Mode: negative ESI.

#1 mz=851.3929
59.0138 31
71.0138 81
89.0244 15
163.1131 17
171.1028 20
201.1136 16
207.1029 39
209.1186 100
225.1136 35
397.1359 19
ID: By mass alone: 171.1028 C9H15O3-, 163.1131 C11H15O-, 89.0244 C3H5O3-, 71.0138 C3H3O2-, 59.0138 C2H3O2-. No confident formula. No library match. Energy setting: 27.5.

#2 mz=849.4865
59.0140 19 C2H3O2-
71.0138 17 C3H3O2-
89.0244 14 C3H5O3-
97.0660 7 C6H9O-
101.0246 11 C4H5O3-
113.0248 7 C5H5O3-
151.1130 17 C10H15O-
169.1234 57 C10H17O2-
255.2334 68 C16H31O2-
849.4866 100 C42H73O17- (precursor)
ID: Likely formula C42H74O17 ([M-H]-, ion C42H73O17-). Energy setting: 27.5.

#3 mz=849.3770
59.0139 20 C2H3O2-
71.0140 23 C3H3O2-
89.0245 14 C3H5O3-
101.0247 12 C4H5O3-
111.0453 11 C6H7O2-
171.1029 17 C9H15O3-
209.1188 100 C12H17O3-
223.0980 33 C12H15O4-
227.1296 11 C12H19O4-
397.1358 20 C15H25O12-
ID: Likely formula C39H62O20 ([M-H]-, ion C39H61O20-). Energy setting: 27.5.

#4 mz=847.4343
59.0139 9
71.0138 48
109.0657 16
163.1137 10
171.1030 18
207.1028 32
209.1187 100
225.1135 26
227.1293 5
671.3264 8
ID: By mass alone: 171.1030 C9H15O3-, 163.1137 C11H15O-, 71.0138 C3H3O2-, 59.0139 C2H3O2-. No confident formula. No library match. Energy setting: 27.5.

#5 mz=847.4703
71.0140 8 C3H3O2-
88.9882 5 C2HO4-
163.1124 9 C11H15O-
209.1186 100 C12H17O3-
227.1280 10 C12H19O4-
253.0934 8 C9H17O8-
291.1974 51 C18H27O3-
309.2080 53 C18H29O4-
ID: Tentative composition C42H71O17-. Energy setting: 27.5.

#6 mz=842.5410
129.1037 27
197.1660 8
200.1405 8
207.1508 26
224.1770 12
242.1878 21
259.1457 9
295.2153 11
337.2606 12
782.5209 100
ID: Mass differences fit C2H4O2 to 782.5209. By mass alone: 129.1037 C6H13N2O-. No confident formula. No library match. Energy setting: 27.5.

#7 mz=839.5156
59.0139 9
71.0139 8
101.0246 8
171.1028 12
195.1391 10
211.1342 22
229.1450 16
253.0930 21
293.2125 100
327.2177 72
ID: By mass alone: 171.1028 C9H15O3-, 101.0246 C4H5O3-, 71.0139 C3H3O2-, 59.0139 C2H3O2-. No confident formula. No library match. Energy setting: 27.5.

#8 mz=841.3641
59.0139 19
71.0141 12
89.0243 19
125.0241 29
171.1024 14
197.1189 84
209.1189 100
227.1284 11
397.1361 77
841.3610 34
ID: By mass alone: 89.0243 C3H5O3-, 71.0141 C3H3O2-, 59.0139 C2H3O2-. Commonly read as 89.0243 (lactate), though other structures fit. No confident formula. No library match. Energy setting: 27.5.

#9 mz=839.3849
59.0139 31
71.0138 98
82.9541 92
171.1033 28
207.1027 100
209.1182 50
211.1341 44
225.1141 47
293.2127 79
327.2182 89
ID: By mass alone: 171.1033 C9H15O3-, 71.0138 C3H3O2-, 59.0139 C2H3O2-. No confident formula. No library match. Energy setting: 27.5.

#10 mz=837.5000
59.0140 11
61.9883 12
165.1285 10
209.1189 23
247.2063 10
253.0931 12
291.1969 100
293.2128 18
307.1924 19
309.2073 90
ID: By mass alone: 165.1285 C11H17O-, 59.0140 C2H3O2-. No confident formula. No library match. Energy setting: 27.5.

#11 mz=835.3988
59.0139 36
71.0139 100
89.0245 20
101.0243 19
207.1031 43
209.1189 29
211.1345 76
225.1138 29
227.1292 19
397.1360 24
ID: By mass alone: 101.0243 C4H5O3-, 89.0245 C3H5O3-, 71.0139 C3H3O2-, 59.0139 C2H3O2-. Commonly read as 89.0245 (lactate), though other structures fit. No confident formula. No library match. Energy setting: 27.5.

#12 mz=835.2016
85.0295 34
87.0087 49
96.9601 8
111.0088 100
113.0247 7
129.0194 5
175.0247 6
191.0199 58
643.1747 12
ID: By mass alone: 113.0247 C5H5O3-, 111.0088 C5H3O3-, 87.0087 C3H3O3-, 85.0295 C4H5O2-. No confident formula. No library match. Energy setting: 27.5.

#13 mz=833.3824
59.0138 30 C2H3O2-
71.0138 19 C3H3O2-
89.0244 16 C3H5O3-
109.0660 24 C7H9O-
163.1128 26 C11H15O-
207.1029 73 C12H15O3-
209.1185 100 C12H17O3-
225.1133 36 C12H17O4-
397.1355 19 C15H25O12-
833.3824 23 C39H61O19- (precursor)
ID: Tentative composition C39H61O19-. Energy setting: 27.5.

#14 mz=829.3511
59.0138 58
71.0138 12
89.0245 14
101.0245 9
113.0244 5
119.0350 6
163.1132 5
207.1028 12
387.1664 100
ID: By mass alone: 163.1132 C11H15O-, 113.0244 C5H5O3-, 101.0245 C4H5O3-, 89.0245 C3H5O3-, 71.0138 C3H3O2-, 59.0138 C2H3O2-. No confident formula. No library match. Energy setting: 27.5.

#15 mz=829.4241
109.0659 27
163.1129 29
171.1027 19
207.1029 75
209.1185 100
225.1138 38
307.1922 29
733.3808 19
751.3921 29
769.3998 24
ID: By mass alone: 171.1027 C9H15O3-, 163.1129 C11H15O-, 109.0659 C7H9O-. No confident formula. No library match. Energy setting: 27.5.

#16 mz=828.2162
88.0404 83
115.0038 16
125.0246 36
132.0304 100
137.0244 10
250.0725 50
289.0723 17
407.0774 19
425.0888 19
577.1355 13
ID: By mass alone: 125.0246 C6H5O3-, 115.0038 C4H3O4-, 88.0404 C3H6NO2-. No confident formula. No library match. Energy setting: 27.5.

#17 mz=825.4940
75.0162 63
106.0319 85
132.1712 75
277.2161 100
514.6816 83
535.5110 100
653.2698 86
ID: Tentative composition C44H74O12P-. Some main peaks are unassigned, so the spectrum may be mixed. Energy setting: 27.5.

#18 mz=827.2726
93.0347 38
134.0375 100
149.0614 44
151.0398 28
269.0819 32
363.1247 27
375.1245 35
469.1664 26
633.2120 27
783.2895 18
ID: By mass alone: 93.0347 C6H5O-. Commonly read as 93.0347 (phenolate), though other structures fit. No confident formula. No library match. Energy setting: 27.5.

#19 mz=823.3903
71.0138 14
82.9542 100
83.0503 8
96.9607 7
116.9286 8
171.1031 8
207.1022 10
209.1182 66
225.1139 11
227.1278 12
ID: By mass alone: 171.1031 C9H15O3-, 83.0503 C5H7O-, 71.0138 C3H3O2-. No confident formula. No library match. Energy setting: 27.5.

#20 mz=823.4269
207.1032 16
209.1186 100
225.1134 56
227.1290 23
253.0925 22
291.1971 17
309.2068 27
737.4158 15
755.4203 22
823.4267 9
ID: No confident formula. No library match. Energy setting: 27.5.

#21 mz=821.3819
59.0139 23 C2H3O2-
71.0139 18 C3H3O2-
89.0243 16 C3H5O3-
101.0244 17 C4H5O3-
114.9342 7
151.1128 17 C10H15O-
169.1234 100 C10H17O2-
209.1186 56 C12H17O3-
213.1129 15 C11H17O4-
821.3832 80 C38H61O19- (precursor)
ID: Likely formula C38H62O19 ([M-H]-, ion C38H61O19-). Energy setting: 27.5.

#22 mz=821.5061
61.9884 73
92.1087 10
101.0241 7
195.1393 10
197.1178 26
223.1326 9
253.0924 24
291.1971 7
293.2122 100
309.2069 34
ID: By mass alone: 101.0241 C4H5O3-. No confident formula. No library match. Energy setting: 27.5.

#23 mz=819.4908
59.0140 9 C2H3O2-
61.9884 8
111.0817 16 C7H11O-
167.1080 7 C10H15O2-
195.1393 19 C12H19O2-
253.0940 11 C9H17O8-
289.1805 14 C18H25O3-
291.1971 100 C18H27O3-
293.2127 24 C18H29O3-
307.1923 17 C18H27O4-
ID: Tentative composition C45H71O13-. Energy setting: 27.5.

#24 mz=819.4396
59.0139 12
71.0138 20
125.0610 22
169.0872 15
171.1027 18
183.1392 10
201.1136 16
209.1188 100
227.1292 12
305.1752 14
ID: By mass alone: 171.1027 C9H15O3-, 125.0610 C7H9O2-, 71.0138 C3H3O2-, 59.0139 C2H3O2-. No confident formula. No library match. Energy setting: 27.5.

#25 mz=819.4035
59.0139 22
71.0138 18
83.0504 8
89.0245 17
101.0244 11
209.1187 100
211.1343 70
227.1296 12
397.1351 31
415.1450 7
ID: By mass alone: 101.0244 C4H5O3-, 89.0245 C3H5O3-, 83.0504 C5H7O-, 71.0138 C3H3O2-, 59.0139 C2H3O2-. Commonly read as 89.0245 (lactate), though other structures fit. No confident formula. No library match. Energy setting: 27.5.

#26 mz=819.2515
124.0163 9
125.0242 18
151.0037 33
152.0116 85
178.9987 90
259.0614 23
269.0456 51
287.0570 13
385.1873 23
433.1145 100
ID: No confident formula. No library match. Energy setting: 27.5.

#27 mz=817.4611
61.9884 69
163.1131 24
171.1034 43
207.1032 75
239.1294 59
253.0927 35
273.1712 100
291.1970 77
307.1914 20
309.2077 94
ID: By mass alone: 171.1034 C9H15O3-, 163.1131 C11H15O-. No confident formula. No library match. Energy setting: 27.5.

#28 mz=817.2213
121.0296 10 C7H5O2-
151.0038 19
178.9988 9
243.0303 9 C13H7O5-
255.0302 28
271.0254 56
300.0280 100 C15H8O7-•
301.0358 64 C15H9O7-
369.1207 11 C17H21O9-
447.0943 98 C21H19O11-
ID: Likely formula C36H38O18 ([M+CH3COO]-, ion C38H41O20-). Energy setting: 27.5.

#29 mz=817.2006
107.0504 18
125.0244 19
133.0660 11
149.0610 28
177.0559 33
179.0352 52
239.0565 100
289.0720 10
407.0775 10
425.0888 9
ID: By mass alone: 125.0244 C6H5O3-, 107.0504 C7H7O-. No confident formula. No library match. Energy setting: 27.5.

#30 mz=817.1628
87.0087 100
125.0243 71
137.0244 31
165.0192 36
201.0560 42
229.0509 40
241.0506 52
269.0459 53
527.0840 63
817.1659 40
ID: By mass alone: 87.0087 C3H3O3-. No confident formula. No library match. Energy setting: 27.5.

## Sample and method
Study organism: Cercis glabra
Acquired on: Q Exactive
Data set: Reference metabolome of Cercis glabra, several tissues, redundant spectra removed
